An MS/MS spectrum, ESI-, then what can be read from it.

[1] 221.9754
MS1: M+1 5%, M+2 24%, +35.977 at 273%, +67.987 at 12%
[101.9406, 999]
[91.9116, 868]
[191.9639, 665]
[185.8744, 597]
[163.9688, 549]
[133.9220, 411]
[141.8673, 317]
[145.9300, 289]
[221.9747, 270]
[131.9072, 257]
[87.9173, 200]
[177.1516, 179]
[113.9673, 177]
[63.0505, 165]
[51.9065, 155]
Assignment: Likely inorganic or metal-containing ion. (p = 0.65). Observed at 198 s. Collision energy 35.

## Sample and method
Species: Homo sapiens
Acquired on: Thermo Fusion Tribrid Orbitrap
This injection: material: colon biopsy; clinical group: ulcerative colitis; treatment: after FMT-AID; factor: Post-FMT; sample source: Biopsy; chromatography: Reversed phase; ACQUITY UPLC CSH C18 (100 x 1 mm, 1.7 um)
Title: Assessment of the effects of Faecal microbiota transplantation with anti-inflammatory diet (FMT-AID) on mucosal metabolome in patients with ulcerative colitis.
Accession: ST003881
